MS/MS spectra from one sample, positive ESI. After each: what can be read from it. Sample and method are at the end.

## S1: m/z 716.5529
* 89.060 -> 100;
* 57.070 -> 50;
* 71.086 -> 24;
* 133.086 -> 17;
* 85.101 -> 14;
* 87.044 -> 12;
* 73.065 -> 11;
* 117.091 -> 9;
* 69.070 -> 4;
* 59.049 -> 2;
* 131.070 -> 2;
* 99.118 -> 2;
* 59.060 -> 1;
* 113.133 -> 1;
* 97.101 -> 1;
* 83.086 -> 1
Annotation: [M+NH4]+ of C36H74O12; a weak lead is CCCCCCCCCCCCCCOCCOCCOCCOCCOCCOCCOCCOCCOCCOCCOCCO or something close to it. Class: Organooxygen compounds. (p = 0.56).
Structure candidates for C36H74O12 [M+NH4]+, most likely first: CCCCCCCCCCCCCCOCCOCCOCCOCCOCCOCCOCCOCCOCCOCCOCCO (0.56); other (0.44)
Peak formulas, by exact mass: 57.070: C4H9+; 69.070: C5H9+; 71.086: C5H11+; 73.065: C4H9O+; 85.101: C6H13+; 87.044: C4H7O2+; 89.060: C4H9O2+; 117.091: C6H13O2+; 133.086: C6H13O3+

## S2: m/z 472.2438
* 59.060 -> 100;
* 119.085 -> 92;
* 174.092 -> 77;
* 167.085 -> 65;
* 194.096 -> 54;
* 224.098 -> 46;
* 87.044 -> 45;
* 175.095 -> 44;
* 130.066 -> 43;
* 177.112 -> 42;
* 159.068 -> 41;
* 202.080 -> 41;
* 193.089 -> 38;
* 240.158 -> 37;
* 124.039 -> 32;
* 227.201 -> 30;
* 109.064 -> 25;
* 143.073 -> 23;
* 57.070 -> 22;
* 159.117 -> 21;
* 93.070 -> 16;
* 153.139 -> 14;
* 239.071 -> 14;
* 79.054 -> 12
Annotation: By mass alone: 159.117 C12H15+, 153.139 C9H17N2+, 124.039 C6H6NO2+, 119.085 C9H11+, 93.070 C7H9+, 87.044 C4H7O2+, 79.054 C6H7+, 59.060 C2H7N2+, 57.070 C4H9+.

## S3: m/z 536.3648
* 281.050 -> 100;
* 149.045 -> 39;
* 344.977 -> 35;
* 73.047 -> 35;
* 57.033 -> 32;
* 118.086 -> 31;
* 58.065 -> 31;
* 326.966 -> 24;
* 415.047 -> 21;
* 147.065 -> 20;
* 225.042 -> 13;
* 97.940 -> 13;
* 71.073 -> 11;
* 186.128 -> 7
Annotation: By mass alone: 147.065 C6H11O4+, 118.086 C5H12NO2+, 58.065 C3H8N+, 57.033 C3H5O+.

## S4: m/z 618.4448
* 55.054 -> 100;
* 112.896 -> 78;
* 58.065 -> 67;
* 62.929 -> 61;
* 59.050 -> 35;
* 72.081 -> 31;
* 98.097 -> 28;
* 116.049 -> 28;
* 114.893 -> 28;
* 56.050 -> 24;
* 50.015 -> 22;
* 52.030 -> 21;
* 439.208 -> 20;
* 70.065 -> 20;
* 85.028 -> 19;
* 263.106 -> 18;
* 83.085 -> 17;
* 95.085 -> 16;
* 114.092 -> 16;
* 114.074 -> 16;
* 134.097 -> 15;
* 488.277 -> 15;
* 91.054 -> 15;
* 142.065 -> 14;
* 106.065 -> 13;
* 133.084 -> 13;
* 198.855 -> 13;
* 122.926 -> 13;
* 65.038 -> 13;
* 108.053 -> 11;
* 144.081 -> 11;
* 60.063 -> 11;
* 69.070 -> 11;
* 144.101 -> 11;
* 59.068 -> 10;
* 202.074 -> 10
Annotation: By mass alone: 144.081 C10H10N+, 142.065 C10H8N+, 134.097 C9H12N+, 116.049 C8H6N+, 114.092 C6H12NO+, 106.065 C7H8N+, 98.097 C6H12N+, 95.085 C7H11+, 91.054 C7H7+, 85.028 C4H5O2+, 83.085 C6H11+, 72.081 C4H10N+, 70.065 C4H8N+, 69.070 C5H9+, 65.038 C5H5+, 59.050 C3H7O+, 58.065 C3H8N+, 56.050 C3H6N+, 55.054 C4H7+.

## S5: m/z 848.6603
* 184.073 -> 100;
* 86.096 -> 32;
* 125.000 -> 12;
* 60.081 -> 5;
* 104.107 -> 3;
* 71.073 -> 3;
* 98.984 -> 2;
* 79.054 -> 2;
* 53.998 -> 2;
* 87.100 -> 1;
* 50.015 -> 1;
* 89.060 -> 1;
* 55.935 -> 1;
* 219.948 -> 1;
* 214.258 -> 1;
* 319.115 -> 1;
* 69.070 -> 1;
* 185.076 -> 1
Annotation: By mass alone: 86.096 C5H12N+, 60.081 C3H10N+.

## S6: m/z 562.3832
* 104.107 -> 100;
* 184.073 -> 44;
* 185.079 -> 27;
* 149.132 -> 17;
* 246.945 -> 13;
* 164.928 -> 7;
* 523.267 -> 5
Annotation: By mass alone: 149.132 C11H17+, 104.107 C5H14NO+.

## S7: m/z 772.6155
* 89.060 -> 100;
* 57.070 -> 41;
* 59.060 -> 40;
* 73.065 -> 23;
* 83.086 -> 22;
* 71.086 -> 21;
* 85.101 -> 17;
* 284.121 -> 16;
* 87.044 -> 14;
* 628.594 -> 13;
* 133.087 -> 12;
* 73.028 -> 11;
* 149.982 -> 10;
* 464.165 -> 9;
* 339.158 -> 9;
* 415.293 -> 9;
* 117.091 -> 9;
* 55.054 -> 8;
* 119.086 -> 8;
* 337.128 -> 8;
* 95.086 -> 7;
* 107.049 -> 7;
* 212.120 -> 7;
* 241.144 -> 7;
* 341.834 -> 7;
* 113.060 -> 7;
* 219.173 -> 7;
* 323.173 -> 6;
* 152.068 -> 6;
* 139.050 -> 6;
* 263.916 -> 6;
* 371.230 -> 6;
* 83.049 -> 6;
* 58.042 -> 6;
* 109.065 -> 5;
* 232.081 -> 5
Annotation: C40H86NO12+; most likely C40H82O12 as [M+NH4]+. No structure assigned. (p = 0.75).
Structure candidates for C40H82O12 [M+NH4]+, most likely first: CCCCCCCCCCCCCCCCCCOCCOCCOCCOCCOCCOCCOCCOCCOCCOCCOCCO (0.31); CCCCCCCCCCCCCCCCOCCOC(CC)COCCOCCOCCOCCOCCOCCOCCOCCOCCO (0.06); other (0.63)
Peak formulas, by exact mass: 55.054: C4H7+; 57.070: C4H9+; 71.086: C5H11+; 73.028: C3H5O2+; 73.065: C4H9O+; 83.049: C5H7O+; 83.086: C6H11+; 85.101: C6H13+; 87.044: C4H7O2+; 89.060: C4H9O2+; 95.086: C7H11+; 107.049: C7H7O+; 109.065: C7H9O+; 113.060: C6H9O2+; 117.091: C6H13O2+; 119.086: C9H11+; 133.087: C6H13O3+; 219.173: C15H23O+; 232.081: C9H14NO6+; 241.144: C13H21O4+

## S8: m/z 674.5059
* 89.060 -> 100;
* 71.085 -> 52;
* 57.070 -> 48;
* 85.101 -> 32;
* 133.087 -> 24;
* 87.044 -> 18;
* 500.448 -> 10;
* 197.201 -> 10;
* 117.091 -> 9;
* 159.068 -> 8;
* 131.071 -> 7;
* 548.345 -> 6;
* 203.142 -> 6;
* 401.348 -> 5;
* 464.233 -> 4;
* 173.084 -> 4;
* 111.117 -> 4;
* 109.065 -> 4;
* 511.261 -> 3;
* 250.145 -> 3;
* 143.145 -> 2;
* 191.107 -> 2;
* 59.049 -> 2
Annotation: [M+NH4]+ of C33H68O12; a weak lead is CCCCCCCCCCCOCCOCCOCCOCCOCCOCCOCCOCCOCCOCCOCCO or something close to it. Class: Organooxygen compounds. (p = 0.63).
Structure candidates for C33H68O12 [M+NH4]+, most likely first: CCCCCCCCCCCOCCOCCOCCOCCOCCOCCOCCOCCOCCOCCOCCO (0.63); other (0.37)
Peak formulas, by exact mass: 57.070: C4H9+; 71.085: C5H11+; 85.101: C6H13+; 87.044: C4H7O2+; 89.060: C4H9O2+; 117.091: C6H13O2+; 131.071: C6H11O3+; 133.087: C6H13O3+; 203.142: C14H19O+

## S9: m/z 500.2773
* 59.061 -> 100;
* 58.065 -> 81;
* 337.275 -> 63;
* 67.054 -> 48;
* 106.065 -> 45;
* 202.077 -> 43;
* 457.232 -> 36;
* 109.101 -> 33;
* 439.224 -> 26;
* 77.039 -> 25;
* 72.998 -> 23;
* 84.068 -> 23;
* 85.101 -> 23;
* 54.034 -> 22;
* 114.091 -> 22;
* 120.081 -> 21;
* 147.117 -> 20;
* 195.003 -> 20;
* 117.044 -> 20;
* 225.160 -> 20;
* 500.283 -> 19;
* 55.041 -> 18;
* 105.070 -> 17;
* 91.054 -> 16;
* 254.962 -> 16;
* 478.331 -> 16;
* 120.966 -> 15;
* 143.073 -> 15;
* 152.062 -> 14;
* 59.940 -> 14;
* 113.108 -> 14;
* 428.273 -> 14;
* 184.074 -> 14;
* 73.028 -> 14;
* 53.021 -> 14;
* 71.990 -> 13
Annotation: By mass alone: 147.117 C11H15+, 120.081 C8H10N+, 117.044 C7H5N2+, 113.108 C6H13N2+, 109.101 C8H13+, 106.065 C7H8N+, 105.070 C8H9+, 91.054 C7H7+, 85.101 C6H13+, 77.039 C6H5+, 73.028 C3H5O2+, 67.054 C5H7+, 59.061 C2H7N2+, 58.065 C3H8N+, 54.034 C3H4N+.

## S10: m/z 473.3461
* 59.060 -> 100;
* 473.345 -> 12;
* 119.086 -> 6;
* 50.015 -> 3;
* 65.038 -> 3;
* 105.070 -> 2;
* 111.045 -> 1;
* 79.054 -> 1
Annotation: By mass alone: 119.086 C9H11+, 59.060 C2H7N2+.

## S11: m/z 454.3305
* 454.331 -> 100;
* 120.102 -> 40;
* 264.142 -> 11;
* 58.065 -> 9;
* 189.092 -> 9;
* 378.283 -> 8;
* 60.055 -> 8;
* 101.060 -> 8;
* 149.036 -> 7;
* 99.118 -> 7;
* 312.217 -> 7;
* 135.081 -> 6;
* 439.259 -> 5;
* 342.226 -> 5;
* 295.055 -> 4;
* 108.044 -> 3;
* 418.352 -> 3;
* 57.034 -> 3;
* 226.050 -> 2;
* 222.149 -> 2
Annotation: By mass alone: 135.081 C9H11O+, 120.102 C5H14NO2+, 108.044 C6H6NO+, 101.060 C5H9O2+, 58.065 C3H8N+, 57.034 C3H5O+.

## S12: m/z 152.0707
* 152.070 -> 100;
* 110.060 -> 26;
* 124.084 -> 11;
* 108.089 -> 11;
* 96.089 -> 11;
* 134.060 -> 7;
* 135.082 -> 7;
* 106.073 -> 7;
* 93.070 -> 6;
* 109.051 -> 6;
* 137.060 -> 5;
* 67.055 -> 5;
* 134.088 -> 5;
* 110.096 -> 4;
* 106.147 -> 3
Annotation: C8H10NO2+; most likely C8H9NO2 as [M+H]+. No structure assigned.

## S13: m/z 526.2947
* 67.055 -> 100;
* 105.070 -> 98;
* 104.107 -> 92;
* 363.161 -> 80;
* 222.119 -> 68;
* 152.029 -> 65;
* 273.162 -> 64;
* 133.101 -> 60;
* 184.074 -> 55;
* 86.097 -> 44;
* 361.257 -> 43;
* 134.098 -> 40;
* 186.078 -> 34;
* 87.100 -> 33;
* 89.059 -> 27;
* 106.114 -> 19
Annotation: By mass alone: 133.101 C10H13+, 105.070 C8H9+, 104.107 C5H14NO+, 89.059 C4H9O2+, 86.097 C5H12N+, 67.055 C5H7+.

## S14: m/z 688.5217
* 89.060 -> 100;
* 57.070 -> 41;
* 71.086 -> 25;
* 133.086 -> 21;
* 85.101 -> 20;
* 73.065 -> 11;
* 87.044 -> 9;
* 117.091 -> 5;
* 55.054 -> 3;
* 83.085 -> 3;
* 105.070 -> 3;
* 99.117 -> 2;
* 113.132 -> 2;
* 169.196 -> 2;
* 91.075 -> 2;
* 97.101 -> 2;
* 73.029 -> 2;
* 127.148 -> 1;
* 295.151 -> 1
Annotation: [M+NH4]+ of C34H70O12; a weak lead is CCCCCCCCCCCCOCCOCCOCCOCCOCCOCCOCCOCCOCCOCCOCCO or something close to it. Class: Organooxygen compounds. (p = 0.57).
Structure candidates for C34H70O12 [M+NH4]+, most likely first: CCCCCCCCCCCCOCCOCCOCCOCCOCCOCCOCCOCCOCCOCCOCCO (0.57); other (0.43)
Peak formulas, by exact mass: 57.070: C4H9+; 71.086: C5H11+; 73.065: C4H9O+; 85.101: C6H13+; 87.044: C4H7O2+; 89.060: C4H9O2+; 117.091: C6H13O2+; 133.086: C6H13O3+

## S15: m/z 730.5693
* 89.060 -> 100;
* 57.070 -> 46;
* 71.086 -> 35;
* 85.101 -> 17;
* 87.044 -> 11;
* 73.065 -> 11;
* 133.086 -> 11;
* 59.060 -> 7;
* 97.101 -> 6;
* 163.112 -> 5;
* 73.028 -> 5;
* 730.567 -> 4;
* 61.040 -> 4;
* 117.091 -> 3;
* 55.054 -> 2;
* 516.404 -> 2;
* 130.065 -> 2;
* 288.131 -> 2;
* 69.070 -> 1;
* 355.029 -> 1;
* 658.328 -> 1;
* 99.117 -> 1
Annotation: Tentative composition C37H80NO12+. (p = 0.58).
Structure candidates for C37H76O12 [M+NH4]+, most likely first: CCCCCCCCCCCCCCCOCCOCCOCCOCCOCCOCCOCCOCCOCCOCCOCCO (0.50); other (0.50)
Peak formulas, by exact mass: 57.070: C4H9+; 71.086: C5H11+; 73.028: C3H5O2+; 73.065: C4H9O+; 85.101: C6H13+; 87.044: C4H7O2+; 89.060: C4H9O2+; 97.101: C7H13+; 133.086: C6H13O3+; 163.112: C11H15O+; 730.567: C37H80NO12+ (precursor)

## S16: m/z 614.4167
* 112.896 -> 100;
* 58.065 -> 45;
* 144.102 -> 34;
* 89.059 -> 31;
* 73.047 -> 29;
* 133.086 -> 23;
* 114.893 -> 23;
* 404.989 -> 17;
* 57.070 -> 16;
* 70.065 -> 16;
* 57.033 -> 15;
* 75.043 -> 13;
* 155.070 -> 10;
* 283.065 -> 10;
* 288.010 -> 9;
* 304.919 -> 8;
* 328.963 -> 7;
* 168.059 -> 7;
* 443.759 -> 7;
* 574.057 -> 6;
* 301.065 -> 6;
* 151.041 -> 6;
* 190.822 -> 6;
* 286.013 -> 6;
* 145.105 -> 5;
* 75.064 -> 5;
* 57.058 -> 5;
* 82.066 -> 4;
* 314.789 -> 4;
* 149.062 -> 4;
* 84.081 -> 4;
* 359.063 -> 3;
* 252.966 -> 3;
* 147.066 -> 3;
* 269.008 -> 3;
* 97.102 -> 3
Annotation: By mass alone: 155.070 C8H11O3+, 144.102 C7H14NO2+, 133.086 C6H13O3+, 89.059 C4H9O2+, 75.043 C3H7O2+, 70.065 C4H8N+, 58.065 C3H8N+, 57.070 C4H9+, 57.033 C3H5O+.
